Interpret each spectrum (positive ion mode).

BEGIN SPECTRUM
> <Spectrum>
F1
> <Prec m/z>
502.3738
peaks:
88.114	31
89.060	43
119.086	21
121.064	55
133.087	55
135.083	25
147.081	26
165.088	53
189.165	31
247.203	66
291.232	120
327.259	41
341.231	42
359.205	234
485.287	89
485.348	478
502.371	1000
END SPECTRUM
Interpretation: C27H52NO7+; most likely C27H48O7 as [M+NH4]+. No structure assigned. Likely class: Benzene and substituted derivatives. Eluted at 1.5 min.
Ranked candidates for C27H48O7 [M+NH4]+: CCCCCCC(C)(C)c1ccc(OCCOCCOCCOCCOCCOCCO)cc1 (0.13); CCCCCCCCCc1ccc(OCCOCCOCCOCCOCCOCCO)cc1 (0.12); other (0.75)
Fragment ions: 502.371: precursor; 485.348: C27H49O7+ (NH3 lost); 359.205: C18H31O7+; 341.231: C19H33O5+; 189.165: C14H21+; 147.081: C10H11O+; 121.064: C8H9O+; 119.086: C9H11+

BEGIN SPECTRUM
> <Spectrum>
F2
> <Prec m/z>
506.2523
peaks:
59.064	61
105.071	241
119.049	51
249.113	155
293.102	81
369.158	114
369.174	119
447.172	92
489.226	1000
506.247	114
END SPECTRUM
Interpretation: Ion formula probably C30H36NO6+. Eluted at 1.5 min.
Fragment ions: 489.226: C30H33O6+ (NH3 lost); 293.102: C15H17O6+; 249.113: C14H17O4+; 119.049: C8H7O+; 105.071: C8H9+

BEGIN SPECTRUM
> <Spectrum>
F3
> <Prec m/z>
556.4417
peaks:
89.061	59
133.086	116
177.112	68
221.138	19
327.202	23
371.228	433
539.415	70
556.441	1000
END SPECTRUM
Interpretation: Likely Octaethylene glycol monododecyl ether, CCCCCCCCCCCCOCCOCCOCCOCCOCCOCCOCCOCCO or a close isomer (C28H58O9, [M+NH4]+). Likely class: Organooxygen compounds. Eluted at 1.6 min.
Ranked candidates for C28H58O9 [M+NH4]+: Octaethylene glycol monododecyl ether, CCCCCCCCCCCCOCCOCCOCCOCCOCCOCCOCCOCCO (0.71); other (0.29)
Fragment ions: 556.441: precursor; 539.415: C28H59O9+ (NH3 lost); 371.228: C16H35O9+; 327.202: C14H31O8+; 221.138: C10H21O5+; 177.112: C8H17O4+; 133.086: C6H13O3+; 89.061: C4H9O2+

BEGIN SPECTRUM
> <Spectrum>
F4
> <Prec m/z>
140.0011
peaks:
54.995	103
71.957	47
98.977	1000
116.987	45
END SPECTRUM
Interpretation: Likely inorganic or metal-containing ion. Eluted at 1.6 min.

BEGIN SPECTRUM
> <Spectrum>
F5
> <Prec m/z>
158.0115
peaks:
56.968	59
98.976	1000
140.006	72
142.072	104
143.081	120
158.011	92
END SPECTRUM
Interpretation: Likely inorganic or metal-containing ion. Eluted at 1.6 min.

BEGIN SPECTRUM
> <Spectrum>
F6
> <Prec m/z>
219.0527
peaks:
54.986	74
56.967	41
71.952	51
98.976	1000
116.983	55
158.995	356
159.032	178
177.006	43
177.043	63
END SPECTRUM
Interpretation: Likely metal adduct ion. Eluted at 1.6 min.

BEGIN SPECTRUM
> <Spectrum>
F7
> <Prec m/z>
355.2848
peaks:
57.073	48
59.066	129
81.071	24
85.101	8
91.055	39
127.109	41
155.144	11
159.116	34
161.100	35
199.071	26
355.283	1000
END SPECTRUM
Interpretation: Ion formula probably C21H39O4+. The call may need more than this one scan. Eluted at 1.6 min.

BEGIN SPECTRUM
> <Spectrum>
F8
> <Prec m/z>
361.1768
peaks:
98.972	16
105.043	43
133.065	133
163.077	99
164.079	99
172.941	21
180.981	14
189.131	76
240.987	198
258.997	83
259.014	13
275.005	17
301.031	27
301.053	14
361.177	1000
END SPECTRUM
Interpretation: The ion is C22H26NaO3+. This ion alone may not settle the call. Eluted at 1.6 min.

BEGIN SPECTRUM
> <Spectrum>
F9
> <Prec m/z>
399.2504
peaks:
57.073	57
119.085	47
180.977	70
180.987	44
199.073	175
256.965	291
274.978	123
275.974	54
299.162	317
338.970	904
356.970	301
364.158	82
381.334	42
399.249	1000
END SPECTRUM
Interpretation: Ion formula probably C18H40O7P+. Some main peaks are unassigned, so the spectrum may be mixed. Eluted at 1.6 min.

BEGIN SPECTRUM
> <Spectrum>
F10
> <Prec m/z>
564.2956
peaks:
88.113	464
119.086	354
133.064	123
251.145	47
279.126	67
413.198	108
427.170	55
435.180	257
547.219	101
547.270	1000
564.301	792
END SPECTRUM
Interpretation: Mass differences fit NH3 to 547.270. Small ions: 119.086 C9H11+, 88.113 C5H14N+. No confident formula. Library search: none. Eluted at 1.6 min.

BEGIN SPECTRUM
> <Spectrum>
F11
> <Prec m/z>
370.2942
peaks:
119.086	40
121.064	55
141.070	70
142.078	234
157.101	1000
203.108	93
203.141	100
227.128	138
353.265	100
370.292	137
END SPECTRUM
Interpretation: Ion formula probably C21H40NO4+. Eluted at 1.6 min.
Ranked candidates for C21H36O4 [M+NH4]+: 2-[2-[2-(4-nonylphenoxy)ethoxy]ethoxy]ethanol, CCCCCCCCCc1ccc(OCCOCCOCCO)cc1 (0.21); CCCCCCC(C)(C)c1ccc(OCCOCCOCCO)cc1 (0.04); other (0.75)
Fragment ions: 370.292: precursor; 227.128: C12H19O4+; 203.108: C13H15O2+; 157.101: C12H13+; 141.070: C11H9+; 121.064: C8H9O+; 119.086: C9H11+

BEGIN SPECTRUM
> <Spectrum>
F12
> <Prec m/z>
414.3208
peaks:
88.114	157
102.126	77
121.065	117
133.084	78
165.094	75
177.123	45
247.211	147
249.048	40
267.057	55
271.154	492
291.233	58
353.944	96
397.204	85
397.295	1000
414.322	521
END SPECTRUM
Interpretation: C23H44NO5+; most likely C23H40O5 as [M+NH4]+. No structure assigned. A better scan would help confirm this. Eluted at 1.6 min.
Ranked candidates for C23H40O5 [M+NH4]+: CCCCCCC(C)(C)c1ccc(OCCOCCOCCOCCO)cc1 (0.37); nonoxynol 4, CCCCCCCCCc1ccc(OCCOCCOCCOCCO)cc1 (0.09); other (0.54)
Fragment ions: 414.322: precursor; 397.295: C23H41O5+ (NH3 lost); 271.154: C14H23O5+; 121.065: C8H9O+

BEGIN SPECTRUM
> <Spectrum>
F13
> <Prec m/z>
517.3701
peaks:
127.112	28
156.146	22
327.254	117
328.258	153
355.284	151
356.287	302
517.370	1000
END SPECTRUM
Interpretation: The ion is C26H54NaO8+. This ion alone may not settle the call. Eluted at 1.6 min.

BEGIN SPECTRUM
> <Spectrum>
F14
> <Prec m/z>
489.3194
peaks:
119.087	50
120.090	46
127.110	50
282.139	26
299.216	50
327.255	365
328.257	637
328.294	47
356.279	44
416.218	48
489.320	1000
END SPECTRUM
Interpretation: The ion is C24H50KO7+. This ion alone may not settle the call. Eluted at 1.7 min.

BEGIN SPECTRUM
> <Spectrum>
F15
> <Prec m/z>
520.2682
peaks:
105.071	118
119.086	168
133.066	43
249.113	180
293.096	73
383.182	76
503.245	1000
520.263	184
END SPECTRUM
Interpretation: Ion formula probably C31H38NO6+. Eluted at 1.7 min.
Fragment ions: 503.245: C31H35O6+ (NH3 lost); 249.113: C14H17O4+; 133.066: C9H9O+; 119.086: C9H11+; 105.071: C8H9+

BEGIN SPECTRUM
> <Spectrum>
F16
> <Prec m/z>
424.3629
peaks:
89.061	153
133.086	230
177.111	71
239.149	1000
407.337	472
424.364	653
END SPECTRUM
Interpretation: Likely Laureth-5, CCCCCCCCCCCCOCCOCCOCCOCCOCCO or a close isomer (C22H46O6, [M+NH4]+). Eluted at 1.7 min.
Ranked candidates for C22H46O6 [M+NH4]+: Laureth-5, CCCCCCCCCCCCOCCOCCOCCOCCOCCO (0.78); CCCCCCCCCCC(C)OCCOCCOCCOCCOCCO (0.04); other (0.18)
Fragment ions: 424.364: precursor; 407.337: C22H47O6+ (NH3 lost); 239.149: C10H23O6+

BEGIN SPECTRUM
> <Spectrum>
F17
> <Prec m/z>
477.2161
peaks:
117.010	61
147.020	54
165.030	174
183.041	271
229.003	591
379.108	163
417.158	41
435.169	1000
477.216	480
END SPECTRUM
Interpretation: Ion formula probably C22H39O7P2+. Eluted at 1.7 min.
Fragment ions: 477.216: precursor; 435.169: C19H33O7P2+ (C3H6 lost); 417.158: C19H31O6P2+ (C3H8O lost); 379.108: C15H25O7P2+ (C7H14 lost); 229.003: C5H11O6P2+; 165.030: C5H10O4P+; 147.020: C5H8O3P+

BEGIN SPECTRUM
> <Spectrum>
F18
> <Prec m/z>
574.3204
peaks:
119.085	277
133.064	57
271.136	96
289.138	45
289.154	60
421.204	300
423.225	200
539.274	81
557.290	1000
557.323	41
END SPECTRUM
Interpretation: No confident formula. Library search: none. Eluted at 1.8 min.

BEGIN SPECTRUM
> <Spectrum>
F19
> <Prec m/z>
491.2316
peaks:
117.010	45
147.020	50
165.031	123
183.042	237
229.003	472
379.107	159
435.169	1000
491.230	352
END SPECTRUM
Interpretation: Ion formula probably C23H41O7P2+. Eluted at 1.8 min.
Fragment ions: 491.230: precursor; 435.169: C19H33O7P2+ (C4H8 lost); 379.107: C15H25O7P2+; 229.003: C5H11O6P2+; 165.031: C5H10O4P+; 147.020: C5H8O3P+

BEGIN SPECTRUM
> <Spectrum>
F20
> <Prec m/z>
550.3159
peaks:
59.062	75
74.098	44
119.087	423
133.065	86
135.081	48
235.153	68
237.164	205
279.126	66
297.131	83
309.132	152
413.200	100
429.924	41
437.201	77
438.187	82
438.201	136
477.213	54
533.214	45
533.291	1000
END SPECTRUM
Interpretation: Mass differences fit NH3 to 533.291. Formula candidates: C33H44NO6+, score 0.55. If C33H44NO6+: assigned ions: 533.291 C33H41O6+, 413.200 C24H29O6+, 309.132 C16H21O6+, 297.131 C15H21O6+, 237.164 C18H21+, 235.153 C11H23O5+, 135.081 C9H11O+, 133.065 C9H9O+, 119.087 C9H11+. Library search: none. Eluted at 1.8 min.

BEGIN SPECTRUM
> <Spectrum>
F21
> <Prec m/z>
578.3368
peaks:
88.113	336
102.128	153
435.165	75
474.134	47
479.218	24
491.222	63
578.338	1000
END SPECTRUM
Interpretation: Small ions: 102.128 C6H16N+, 88.113 C5H14N+. No confident formula. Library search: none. Eluted at 1.8 min.

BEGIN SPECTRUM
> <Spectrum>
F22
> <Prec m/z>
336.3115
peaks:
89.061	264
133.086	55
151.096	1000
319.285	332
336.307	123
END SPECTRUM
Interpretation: Likely Triethylene Glycol Monododecyl Ether, CCCCCCCCCCCCOCCOCCOCCO or a close isomer (C18H38O4, [M+NH4]+). Eluted at 1.8 min.
Ranked candidates for C18H38O4 [M+NH4]+: Triethylene Glycol Monododecyl Ether, CCCCCCCCCCCCOCCOCCOCCO (0.80); 2-[2-[2-(10-methylundecoxy)ethoxy]ethoxy]ethanol, CC(C)CCCCCCCCCOCCOCCOCCO (0.03); other (0.17)
Fragment ions: 336.307: precursor; 319.285: C18H39O4+ (NH3 lost); 151.096: C6H15O4+

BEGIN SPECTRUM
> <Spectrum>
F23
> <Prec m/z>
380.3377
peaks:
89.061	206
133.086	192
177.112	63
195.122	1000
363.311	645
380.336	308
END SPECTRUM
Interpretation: Likely 3,6,9,12-Tetraoxatetracosan-1-ol, CCCCCCCCCCCCOCCOCCOCCOCCO or a close isomer (C20H42O5, [M+NH4]+). Likely class: Organooxygen compounds. Eluted at 1.8 min.
Ranked candidates for C20H42O5 [M+NH4]+: 3,6,9,12-Tetraoxatetracosan-1-ol, CCCCCCCCCCCCOCCOCCOCCOCCO (0.79); 2-[2-[2-[2-(3-methylundecoxy)ethoxy]ethoxy]ethoxy]ethanol, CCCCCCCCC(C)CCOCCOCCOCCOCCO (0.04); other (0.17)
Fragment ions: 380.336: precursor; 363.311: C20H43O5+ (NH3 lost); 195.122: C8H19O5+

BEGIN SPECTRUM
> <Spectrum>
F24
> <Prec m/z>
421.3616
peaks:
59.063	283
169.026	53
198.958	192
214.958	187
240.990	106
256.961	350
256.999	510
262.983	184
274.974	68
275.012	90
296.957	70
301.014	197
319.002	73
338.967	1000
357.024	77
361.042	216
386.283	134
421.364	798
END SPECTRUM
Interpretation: Ion formula probably C22H49N2O5+. This ion alone may not settle the call. Eluted at 1.8 min.

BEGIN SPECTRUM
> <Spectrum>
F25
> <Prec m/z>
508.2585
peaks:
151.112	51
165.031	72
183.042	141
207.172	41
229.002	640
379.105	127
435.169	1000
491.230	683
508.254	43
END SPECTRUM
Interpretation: Ion formula probably C23H44NO7P2+. Eluted at 1.8 min.
Fragment ions: 508.254: precursor; 491.230: C23H41O7P2+ (NH3 lost); 435.169: C19H33O7P2+ (C4H11N lost); 379.105: C15H25O7P2+; 229.002: C5H11O6P2+; 165.031: C5H10O4P+; 151.112: C10H15O+

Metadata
Sample origin: Homo sapiens
Study design: Human vitreous was collected during surgery from patients with different eye diseases and profiled for amino acids and lipids. The design compares diagnosis groups: epiretinal membrane, proliferative diabetic retinopathy and retinal detachment. No treatments were applied.
Clinical group: retinal detachment
Material: vitreous body
Method: positive mode
Data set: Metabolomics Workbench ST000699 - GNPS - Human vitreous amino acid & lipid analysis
